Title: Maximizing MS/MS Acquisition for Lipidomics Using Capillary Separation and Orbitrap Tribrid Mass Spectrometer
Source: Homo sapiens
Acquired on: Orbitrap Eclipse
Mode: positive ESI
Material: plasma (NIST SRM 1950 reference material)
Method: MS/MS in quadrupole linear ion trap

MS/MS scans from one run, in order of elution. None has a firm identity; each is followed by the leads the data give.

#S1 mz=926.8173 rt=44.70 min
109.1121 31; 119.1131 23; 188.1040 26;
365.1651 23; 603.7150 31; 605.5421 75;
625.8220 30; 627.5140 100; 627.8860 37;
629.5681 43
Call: Tentative composition C59H108NO6+.

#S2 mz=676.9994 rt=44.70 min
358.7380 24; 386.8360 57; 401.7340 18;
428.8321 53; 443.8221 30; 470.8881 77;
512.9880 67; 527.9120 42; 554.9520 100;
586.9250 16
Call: Reads as inorganic or metal-containing ion. Confidence 0.65.

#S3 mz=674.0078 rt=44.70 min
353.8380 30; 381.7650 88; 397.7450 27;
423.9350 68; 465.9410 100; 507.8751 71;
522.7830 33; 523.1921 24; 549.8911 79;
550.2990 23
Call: Reads as inorganic or metal-containing ion. Confidence 0.65.

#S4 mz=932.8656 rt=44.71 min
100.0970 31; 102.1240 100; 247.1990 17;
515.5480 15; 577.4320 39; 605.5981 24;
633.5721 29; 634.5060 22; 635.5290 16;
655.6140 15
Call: Tentative composition C59H114NO6+. Much of the strong signal is not assigned to this ion.

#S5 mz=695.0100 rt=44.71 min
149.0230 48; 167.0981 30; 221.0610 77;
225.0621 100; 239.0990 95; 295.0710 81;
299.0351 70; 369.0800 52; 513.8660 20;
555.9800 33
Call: Reads as inorganic or metal-containing ion. A better scan would help confirm this. Confidence 0.77.

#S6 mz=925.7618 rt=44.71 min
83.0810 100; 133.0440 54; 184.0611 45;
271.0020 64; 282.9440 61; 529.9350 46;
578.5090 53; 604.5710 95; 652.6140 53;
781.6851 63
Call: Tentative composition C57H106KO6+. This ion alone may not settle the call.

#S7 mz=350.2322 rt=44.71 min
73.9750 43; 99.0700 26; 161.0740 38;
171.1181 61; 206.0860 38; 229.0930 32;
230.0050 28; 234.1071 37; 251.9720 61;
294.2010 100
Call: Tentative composition C20H32NO4+. Much of the strong signal is not assigned to this ion.

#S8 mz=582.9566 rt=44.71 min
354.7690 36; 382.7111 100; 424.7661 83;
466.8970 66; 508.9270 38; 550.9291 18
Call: Reads as inorganic or metal-containing ion. Confidence 0.65.

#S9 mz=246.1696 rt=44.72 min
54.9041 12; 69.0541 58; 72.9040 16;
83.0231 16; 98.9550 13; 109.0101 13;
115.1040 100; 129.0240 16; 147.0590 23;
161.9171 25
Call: Tentative composition C12H24NO4+. A better scan would help confirm this. Much of the strong signal is not assigned to this ion.

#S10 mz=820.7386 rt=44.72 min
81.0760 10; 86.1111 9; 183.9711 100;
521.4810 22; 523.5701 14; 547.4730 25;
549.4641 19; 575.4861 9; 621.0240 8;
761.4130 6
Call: Tentative composition C51H98NO6+. Much of the strong signal is not assigned to this ion.

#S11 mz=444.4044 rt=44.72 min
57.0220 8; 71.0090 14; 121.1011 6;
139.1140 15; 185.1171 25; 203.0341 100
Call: Composition C26H54NO4+; not identified further. A better scan would help confirm this.

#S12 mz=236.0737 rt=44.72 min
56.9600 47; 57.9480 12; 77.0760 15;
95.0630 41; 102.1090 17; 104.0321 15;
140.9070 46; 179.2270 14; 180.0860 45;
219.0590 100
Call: Mass differences fit C5H8O4 to 104.0321.

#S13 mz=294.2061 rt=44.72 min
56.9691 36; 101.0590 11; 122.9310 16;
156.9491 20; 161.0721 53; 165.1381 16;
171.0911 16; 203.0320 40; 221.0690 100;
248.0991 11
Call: Tentative composition C17H28NO3+. A better scan would help confirm this. Much of the strong signal is not assigned to this ion.

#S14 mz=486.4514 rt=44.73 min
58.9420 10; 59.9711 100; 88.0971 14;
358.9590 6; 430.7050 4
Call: Tentative composition C29H60NO4+. Much of the strong signal is not assigned to this ion.

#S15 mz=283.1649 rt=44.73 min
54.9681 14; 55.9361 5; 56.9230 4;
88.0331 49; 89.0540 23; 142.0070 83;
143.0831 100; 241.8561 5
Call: Tentative composition C14H23N2O4+. A better scan would help confirm this. Much of the strong signal is not assigned to this ion.

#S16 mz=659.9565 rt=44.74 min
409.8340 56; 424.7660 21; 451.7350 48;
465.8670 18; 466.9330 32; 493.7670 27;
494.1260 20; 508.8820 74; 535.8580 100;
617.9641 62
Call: Reads as inorganic or metal-containing ion. Confidence 0.65.

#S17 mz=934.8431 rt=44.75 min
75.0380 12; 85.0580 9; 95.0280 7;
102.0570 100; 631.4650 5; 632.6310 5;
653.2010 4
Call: Tentative composition C58H112NO7+. This ion alone may not settle the call. Much of the strong signal is not assigned to this ion.

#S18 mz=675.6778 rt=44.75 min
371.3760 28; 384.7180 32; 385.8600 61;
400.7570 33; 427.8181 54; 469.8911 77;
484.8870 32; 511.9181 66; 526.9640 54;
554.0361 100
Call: Reads as inorganic or metal-containing ion. Confidence 0.65.

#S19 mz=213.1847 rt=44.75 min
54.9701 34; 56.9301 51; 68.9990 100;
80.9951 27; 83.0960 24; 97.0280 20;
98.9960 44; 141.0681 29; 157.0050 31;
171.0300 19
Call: Tentative composition C13H25O2+. Much of the strong signal is not assigned to this ion.

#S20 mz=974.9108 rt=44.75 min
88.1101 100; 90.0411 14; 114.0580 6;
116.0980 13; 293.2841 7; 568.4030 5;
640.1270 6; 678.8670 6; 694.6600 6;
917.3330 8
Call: Tentative composition C62H120NO6+. Much of the strong signal is not assigned to this ion.

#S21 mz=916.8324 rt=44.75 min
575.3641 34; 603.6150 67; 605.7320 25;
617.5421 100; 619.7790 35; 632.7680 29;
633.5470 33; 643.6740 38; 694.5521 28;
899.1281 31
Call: Composition C58H110NO6+; not identified further.

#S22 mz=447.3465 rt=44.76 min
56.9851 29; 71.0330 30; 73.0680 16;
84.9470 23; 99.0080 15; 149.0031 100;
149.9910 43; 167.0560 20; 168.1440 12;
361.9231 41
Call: Tentative composition C28H47O4+. Much of the strong signal is not assigned to this ion.

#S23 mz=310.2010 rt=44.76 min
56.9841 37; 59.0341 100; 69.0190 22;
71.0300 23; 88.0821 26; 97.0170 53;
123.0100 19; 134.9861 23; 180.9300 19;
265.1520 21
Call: No confident match or formula.

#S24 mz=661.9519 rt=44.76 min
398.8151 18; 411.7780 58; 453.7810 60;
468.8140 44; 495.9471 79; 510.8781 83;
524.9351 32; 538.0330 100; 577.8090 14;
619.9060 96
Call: Reads as inorganic or metal-containing ion. Confidence 0.65.

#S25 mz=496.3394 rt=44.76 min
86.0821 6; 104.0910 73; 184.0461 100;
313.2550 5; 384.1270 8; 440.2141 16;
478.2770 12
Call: Composition C24H51NO7P+; not identified further. A better scan would help confirm this.

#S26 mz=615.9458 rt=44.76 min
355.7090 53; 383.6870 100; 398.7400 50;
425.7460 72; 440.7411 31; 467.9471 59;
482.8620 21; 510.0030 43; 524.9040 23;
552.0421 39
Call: Reads as inorganic or metal-containing ion. Confidence 0.65.

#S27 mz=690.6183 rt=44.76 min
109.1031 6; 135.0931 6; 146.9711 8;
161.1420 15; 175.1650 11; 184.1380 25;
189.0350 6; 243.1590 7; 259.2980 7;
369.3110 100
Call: Tentative composition C47H80NO2+. A better scan would help confirm this. Much of the strong signal is not assigned to this ion.

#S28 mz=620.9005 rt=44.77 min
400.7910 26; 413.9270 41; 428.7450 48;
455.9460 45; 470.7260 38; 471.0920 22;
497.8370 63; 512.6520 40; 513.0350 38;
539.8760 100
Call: Reads as inorganic or metal-containing ion. Confidence 0.65.

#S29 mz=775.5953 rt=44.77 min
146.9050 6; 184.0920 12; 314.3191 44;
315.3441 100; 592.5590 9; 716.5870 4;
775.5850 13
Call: Tentative composition C42H84N2O8P+. Much of the strong signal is not assigned to this ion.

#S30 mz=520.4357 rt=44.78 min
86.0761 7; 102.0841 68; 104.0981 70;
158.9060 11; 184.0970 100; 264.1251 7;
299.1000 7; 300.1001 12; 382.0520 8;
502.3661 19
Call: Tentative composition C32H58NO4+. Much of the strong signal is not assigned to this ion.

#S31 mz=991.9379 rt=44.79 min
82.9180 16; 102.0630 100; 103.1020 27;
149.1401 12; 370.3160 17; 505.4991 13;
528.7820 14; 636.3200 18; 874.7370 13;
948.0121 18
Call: Tentative composition C62H123N2O6+. This ion alone may not settle the call. Much of the strong signal is not assigned to this ion.

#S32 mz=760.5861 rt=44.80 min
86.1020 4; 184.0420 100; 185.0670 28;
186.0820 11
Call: Composition C42H83NO8P+; not identified further. A better scan would help confirm this.

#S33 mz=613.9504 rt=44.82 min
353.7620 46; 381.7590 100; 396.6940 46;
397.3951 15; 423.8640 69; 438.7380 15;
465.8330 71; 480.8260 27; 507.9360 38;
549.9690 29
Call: Reads as inorganic or metal-containing ion. Confidence 0.65.

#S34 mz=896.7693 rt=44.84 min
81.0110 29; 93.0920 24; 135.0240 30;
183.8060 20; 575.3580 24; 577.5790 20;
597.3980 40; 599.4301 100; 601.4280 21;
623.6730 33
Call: Tentative composition C57H102NO6+.
